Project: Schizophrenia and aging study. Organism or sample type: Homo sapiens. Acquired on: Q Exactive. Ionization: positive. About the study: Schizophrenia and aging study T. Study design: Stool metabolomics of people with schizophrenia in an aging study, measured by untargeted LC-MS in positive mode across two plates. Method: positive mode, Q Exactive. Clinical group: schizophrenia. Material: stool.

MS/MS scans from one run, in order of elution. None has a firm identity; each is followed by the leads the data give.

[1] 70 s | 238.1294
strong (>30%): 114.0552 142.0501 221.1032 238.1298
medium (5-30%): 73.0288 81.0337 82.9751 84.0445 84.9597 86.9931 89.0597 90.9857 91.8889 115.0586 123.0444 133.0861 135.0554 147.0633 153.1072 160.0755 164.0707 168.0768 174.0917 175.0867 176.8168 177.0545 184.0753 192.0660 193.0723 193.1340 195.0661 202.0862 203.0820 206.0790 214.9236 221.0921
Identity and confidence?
Losses from the precursor: NH3 to 221.1032, C2H7N to 193.0723. By mass alone: 168.0768 C7H10N3O2+, 133.0861 C6H13O3+, 89.0597 C4H9O2+, 73.0288 C3H5O2+.

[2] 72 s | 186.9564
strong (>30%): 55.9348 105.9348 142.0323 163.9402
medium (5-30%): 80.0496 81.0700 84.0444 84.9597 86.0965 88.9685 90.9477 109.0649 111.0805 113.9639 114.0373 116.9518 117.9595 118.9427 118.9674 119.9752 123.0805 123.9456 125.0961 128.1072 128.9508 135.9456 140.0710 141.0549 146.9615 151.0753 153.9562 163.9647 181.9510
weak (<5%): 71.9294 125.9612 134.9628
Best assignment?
Reads as inorganic or metal-containing ion.

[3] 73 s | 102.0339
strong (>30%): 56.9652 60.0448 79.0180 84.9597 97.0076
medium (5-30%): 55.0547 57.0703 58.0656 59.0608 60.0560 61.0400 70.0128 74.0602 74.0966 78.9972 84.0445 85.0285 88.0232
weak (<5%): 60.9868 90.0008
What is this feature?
Unassigned.

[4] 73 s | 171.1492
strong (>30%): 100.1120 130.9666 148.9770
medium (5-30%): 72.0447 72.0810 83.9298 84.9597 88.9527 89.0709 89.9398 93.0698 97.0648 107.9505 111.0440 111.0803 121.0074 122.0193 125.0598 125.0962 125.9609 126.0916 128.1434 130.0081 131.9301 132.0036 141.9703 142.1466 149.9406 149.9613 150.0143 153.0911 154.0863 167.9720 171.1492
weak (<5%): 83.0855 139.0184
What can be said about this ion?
Best ion formula, uncertain: C9H19N2O+. Much of the strong signal is not assigned to this ion.

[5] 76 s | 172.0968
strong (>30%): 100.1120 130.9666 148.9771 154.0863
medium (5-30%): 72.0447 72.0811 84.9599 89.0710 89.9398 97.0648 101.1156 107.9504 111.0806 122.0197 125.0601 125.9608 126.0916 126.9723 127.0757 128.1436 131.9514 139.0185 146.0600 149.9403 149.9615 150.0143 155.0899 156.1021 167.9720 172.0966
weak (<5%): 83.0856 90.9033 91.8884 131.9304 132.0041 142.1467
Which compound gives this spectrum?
C8H14NO3+; most likely C8H13NO3 as [M+H]+. No structure assigned. Much of the strong signal is not assigned to this ion.

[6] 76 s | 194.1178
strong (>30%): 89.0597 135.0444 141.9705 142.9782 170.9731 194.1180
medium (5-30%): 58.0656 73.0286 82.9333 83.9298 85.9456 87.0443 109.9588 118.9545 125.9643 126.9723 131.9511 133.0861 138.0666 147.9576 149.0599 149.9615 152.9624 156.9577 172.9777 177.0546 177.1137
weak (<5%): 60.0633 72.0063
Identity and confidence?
Best ion formula, uncertain: C11H16NO2+. This scan alone may not settle the call. Much of the strong signal is not assigned to this ion.

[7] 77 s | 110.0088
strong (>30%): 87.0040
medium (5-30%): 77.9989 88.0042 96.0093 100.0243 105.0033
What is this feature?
Reads as magnesium adduct ion (MgC3H4NO2+).

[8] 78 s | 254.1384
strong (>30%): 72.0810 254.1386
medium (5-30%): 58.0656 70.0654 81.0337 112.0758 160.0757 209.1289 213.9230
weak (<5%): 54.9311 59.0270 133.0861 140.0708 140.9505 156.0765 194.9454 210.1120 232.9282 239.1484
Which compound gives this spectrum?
Best ion formula, uncertain: C13H20NO4+.
Fragment ions: 58.0656: C3H8N+ (loss of C10H12O4); 70.0654: C4H8N+ (loss of C9H12O4); 72.0810: C4H10N+ (loss of C9H10O4); 81.0337: C5H5O+ (loss of C8H15NO3); 112.0758: C6H10NO+ (loss of C7H10O3); 133.0861: C6H13O3+ (loss of C7H7NO); 140.0708: C7H10NO2+ (loss of C6H10O2); 160.0757: C10H10NO+ (loss of C3H10O3); 210.1120: C11H16NO3+ (loss of C2H4O); 254.1386: C13H20NO4+ (precursor)

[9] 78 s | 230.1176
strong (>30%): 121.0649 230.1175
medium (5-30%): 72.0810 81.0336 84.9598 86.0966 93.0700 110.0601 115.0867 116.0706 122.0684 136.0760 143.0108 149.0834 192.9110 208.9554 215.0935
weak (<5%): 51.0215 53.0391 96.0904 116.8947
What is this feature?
C14H16NO2+; most likely C14H15NO2 as [M+H]+. No structure assigned.
Fragment ions: 53.0391: C4H5+ (loss of C10H11NO2); 72.0810: C4H10N+ (loss of C10H6O2); 81.0336: C5H5O+ (loss of C9H11NO); 93.0700: C7H9+ (loss of C7H7NO2); 110.0601: C6H8NO+ (loss of C8H8O); 116.0706: C5H10NO2+ (loss of C9H6); 121.0649: C8H9O+ (loss of C6H7NO); 136.0760: C8H10NO+ (loss of C6H6O); 230.1175: C14H16NO2+ (precursor)
Chance of each structure for C14H15NO2 [M+H]+: Oc1ccc(CCNc2ccc(O)cc2)cc1 (in silico) 0.09; 4-[1-(4-hydroxyanilino)ethyl]phenol, CC(Nc1ccc(O)cc1)c1ccc(O)cc1 0.08; none of these 0.83

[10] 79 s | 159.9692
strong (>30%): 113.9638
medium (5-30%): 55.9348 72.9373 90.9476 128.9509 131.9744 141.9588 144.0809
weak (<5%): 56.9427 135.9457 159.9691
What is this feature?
Reads as inorganic or metal-containing ion.

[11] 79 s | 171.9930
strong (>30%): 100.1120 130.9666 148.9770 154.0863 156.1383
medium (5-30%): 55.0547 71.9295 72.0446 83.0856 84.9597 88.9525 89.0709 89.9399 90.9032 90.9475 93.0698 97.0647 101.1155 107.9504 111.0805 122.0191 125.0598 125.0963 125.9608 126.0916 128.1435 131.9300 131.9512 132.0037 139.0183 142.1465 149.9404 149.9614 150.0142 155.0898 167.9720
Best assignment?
Reads as inorganic or metal-containing ion.

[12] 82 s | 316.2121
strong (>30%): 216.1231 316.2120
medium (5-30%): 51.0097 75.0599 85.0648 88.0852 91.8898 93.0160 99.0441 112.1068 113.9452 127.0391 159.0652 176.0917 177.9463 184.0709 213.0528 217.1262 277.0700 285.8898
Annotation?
[M+H]+ of C16H29NO5; best candidate, uncertain: COC(=O)CCC(=O)OCCN1C(C)(C)CC(O)CC1(C)C.
Fragment ions: 85.0648: C5H9O+; 99.0441: C5H7O2+; 127.0391: C6H7O3+ (loss of C10H23NO2); 159.0652: C7H11O4+ (loss of C9H19NO); 176.0917: C7H14NO4+ (loss of C9H16O); 216.1231: C10H18NO4+ (loss of C6H12O); 316.2120: C16H30NO5+ (precursor)
Chance of each structure for C16H29NO5 [M+H]+: COC(=O)CCC(=O)OCCN1C(C)(C)CC(O)CC1(C)C 0.56; C=C(CC(=O)OC)OOCCN1C(C)(C)CC(O)CC1(C)C 0.07; none of these 0.37

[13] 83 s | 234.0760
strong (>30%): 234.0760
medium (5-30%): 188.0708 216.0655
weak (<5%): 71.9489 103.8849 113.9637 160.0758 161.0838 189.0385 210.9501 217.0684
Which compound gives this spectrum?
C12H12NO4+; most likely C12H11NO4 as [M+H]+. No structure assigned.
Fragment ions: 160.0758: C10H10NO+ (loss of C2H2O3); 161.0838: C10H11NO+•; 188.0708: C11H10NO2+ (loss of CH2O2); 216.0655: C12H10NO3+ (loss of H2O); 234.0760: C12H12NO4+ (precursor)

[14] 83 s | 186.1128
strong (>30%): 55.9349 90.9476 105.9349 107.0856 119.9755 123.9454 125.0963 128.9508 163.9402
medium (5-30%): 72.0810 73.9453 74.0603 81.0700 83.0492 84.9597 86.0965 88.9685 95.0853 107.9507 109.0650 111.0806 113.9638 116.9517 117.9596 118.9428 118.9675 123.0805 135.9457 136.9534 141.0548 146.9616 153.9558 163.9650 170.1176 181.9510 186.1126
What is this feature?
Best ion formula, uncertain: C9H16NO3+. This spectrum alone may not be enough to confirm it. Much of the strong signal is not assigned to this ion.

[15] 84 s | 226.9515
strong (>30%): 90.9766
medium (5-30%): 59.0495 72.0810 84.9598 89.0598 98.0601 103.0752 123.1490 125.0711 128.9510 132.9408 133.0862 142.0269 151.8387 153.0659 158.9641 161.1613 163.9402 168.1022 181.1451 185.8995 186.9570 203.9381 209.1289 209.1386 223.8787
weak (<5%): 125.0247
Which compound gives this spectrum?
Reads as inorganic or metal-containing ion. This scan alone may not settle the call.

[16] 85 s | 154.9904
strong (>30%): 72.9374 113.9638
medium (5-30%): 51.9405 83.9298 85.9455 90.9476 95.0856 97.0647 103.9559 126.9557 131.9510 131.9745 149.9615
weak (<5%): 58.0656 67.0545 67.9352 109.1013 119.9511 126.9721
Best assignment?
Reads as inorganic or metal-containing ion.
